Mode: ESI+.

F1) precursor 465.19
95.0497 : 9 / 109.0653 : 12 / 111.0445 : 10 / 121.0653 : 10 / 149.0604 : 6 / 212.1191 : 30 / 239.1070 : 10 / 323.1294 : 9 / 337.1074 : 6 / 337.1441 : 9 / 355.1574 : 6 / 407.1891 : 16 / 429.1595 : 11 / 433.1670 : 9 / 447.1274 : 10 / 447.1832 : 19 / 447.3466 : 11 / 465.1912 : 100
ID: Low-mass fragments fit 121.0653 C8H9O+, 111.0445 C6H7O2+, 109.0653 C7H9O+, 95.0497 C6H7O+. No confident formula. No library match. Elutes at 242 s.

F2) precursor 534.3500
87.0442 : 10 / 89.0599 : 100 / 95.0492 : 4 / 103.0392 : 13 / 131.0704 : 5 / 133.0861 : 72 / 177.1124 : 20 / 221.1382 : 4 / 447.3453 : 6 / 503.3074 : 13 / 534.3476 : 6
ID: Low-mass fragments fit 133.0861 C6H13O3+, 103.0392 C4H7O3+, 89.0599 C4H9O2+, 87.0442 C4H7O2+. Often a marker: 133.0861 (polyethylene glycol unit), 89.0599 (polyethylene glycol unit); isomers are possible. No confident formula. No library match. Elutes at 255 s.

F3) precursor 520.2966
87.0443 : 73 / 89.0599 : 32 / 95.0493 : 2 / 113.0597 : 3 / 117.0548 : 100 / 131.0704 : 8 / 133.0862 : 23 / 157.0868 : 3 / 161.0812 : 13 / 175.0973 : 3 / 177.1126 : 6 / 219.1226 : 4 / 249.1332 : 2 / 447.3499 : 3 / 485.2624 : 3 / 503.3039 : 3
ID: Low-mass fragments fit 161.0812 C7H13O4+, 133.0862 C6H13O3+, 131.0704 C6H11O3+, 117.0548 C5H9O3+, 89.0599 C4H9O2+, 87.0443 C4H7O2+. Often a marker: 133.0862 (polyethylene glycol unit), 89.0599 (polyethylene glycol unit); isomers are possible. No confident formula. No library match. Elutes at 271 s.

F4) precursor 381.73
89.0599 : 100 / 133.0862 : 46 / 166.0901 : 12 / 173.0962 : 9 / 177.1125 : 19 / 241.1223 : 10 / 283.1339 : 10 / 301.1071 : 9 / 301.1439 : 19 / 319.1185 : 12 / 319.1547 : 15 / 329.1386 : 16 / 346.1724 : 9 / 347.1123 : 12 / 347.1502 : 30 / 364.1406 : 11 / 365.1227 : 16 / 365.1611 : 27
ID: Low-mass fragments fit 133.0862 C6H13O3+, 89.0599 C4H9O2+. Often a marker: 133.0862 (polyethylene glycol unit), 89.0599 (polyethylene glycol unit); isomers are possible. No confident formula. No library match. Elutes at 300 s.

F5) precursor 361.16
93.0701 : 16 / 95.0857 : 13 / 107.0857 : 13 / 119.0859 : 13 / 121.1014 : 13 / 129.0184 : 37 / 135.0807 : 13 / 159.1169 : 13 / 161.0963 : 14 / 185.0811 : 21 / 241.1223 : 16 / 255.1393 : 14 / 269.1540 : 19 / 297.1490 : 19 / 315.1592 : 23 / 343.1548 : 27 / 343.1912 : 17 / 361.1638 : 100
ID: Reads as calcium adduct ion (CaC15H31NO4S+). Elutes at 423 s.

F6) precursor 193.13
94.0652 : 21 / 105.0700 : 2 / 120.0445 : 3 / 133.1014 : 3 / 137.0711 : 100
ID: No confident formula. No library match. Elutes at 453 s.

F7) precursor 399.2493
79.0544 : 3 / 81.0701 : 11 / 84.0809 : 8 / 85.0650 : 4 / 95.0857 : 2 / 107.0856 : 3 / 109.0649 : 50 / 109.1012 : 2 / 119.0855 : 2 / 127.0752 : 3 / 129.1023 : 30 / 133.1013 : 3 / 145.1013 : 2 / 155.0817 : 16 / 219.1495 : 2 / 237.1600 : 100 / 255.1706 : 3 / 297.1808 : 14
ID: Low-mass fragments fit 155.0817 C7H11N2O2+, 129.1023 C6H13N2O+, 109.0649 C7H9O+, 84.0809 C5H10N+, 81.0701 C6H9+. No confident formula. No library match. Elutes at 493 s.

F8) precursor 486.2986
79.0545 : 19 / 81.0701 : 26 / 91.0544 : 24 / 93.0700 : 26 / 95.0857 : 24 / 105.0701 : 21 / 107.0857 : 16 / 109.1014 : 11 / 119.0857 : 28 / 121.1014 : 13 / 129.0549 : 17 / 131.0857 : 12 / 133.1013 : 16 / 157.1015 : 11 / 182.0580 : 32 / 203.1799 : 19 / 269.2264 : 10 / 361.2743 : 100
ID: Low-mass fragments fit 157.1015 C12H13+, 133.1013 C10H13+, 131.0857 C10H11+, 129.0549 C6H9O3+, 121.1014 C9H13+, 119.0857 C9H11+, 109.1014 C8H13+, 107.0857 C8H11+, 105.0701 C8H9+, 95.0857 C7H11+, 93.0700 C7H9+, 91.0544 C7H7+, 81.0701 C6H9+, 79.0545 C6H7+. Often a marker: 91.0544 (benzyl or tropylium); isomers are possible. No confident formula. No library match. Elutes at 593 s.

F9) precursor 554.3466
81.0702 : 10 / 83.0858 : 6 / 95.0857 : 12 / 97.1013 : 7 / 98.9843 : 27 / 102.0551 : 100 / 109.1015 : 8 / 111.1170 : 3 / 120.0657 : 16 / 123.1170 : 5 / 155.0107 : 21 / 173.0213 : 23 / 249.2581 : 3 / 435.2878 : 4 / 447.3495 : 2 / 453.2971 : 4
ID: Low-mass fragments fit 120.0657 C4H10NO3+, 109.1015 C8H13+, 102.0551 C4H8NO2+, 97.1013 C7H13+, 95.0857 C7H11+, 83.0858 C6H11+, 81.0702 C6H9+. No confident formula. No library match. Elutes at 629 s.

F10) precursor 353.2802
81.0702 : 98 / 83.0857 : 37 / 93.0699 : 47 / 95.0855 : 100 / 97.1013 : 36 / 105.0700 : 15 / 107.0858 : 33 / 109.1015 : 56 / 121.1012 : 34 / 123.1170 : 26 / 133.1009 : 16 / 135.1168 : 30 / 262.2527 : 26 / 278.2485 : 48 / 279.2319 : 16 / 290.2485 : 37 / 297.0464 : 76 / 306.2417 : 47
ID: Low-mass fragments fit 135.1168 C10H15+, 133.1009 C10H13+, 123.1170 C9H15+, 121.1012 C9H13+, 109.1015 C8H13+, 107.0858 C8H11+, 105.0700 C8H9+, 97.1013 C7H13+, 95.0855 C7H11+, 93.0699 C7H9+, 83.0857 C6H11+, 81.0702 C6H9+. No confident formula. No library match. Elutes at 674 s.

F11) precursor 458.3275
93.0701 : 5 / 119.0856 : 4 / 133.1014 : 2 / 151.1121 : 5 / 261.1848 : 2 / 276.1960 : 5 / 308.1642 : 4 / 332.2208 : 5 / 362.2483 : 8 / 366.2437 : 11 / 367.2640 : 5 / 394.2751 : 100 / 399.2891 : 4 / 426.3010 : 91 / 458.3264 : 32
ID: Low-mass fragments fit 93.0701 C7H9+. No confident formula. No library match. Elutes at 711 s.

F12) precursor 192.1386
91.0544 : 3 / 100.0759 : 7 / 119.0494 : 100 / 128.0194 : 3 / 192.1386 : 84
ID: Low-mass fragments fit 100.0759 C5H10NO+. No confident formula. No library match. Elutes at 850 s.

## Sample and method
Source given for the study: environmental samples
Instrument: Q Exactive
Extract: solid-phase extraction (PPL)
Setting: coral reef, Moorea
Material: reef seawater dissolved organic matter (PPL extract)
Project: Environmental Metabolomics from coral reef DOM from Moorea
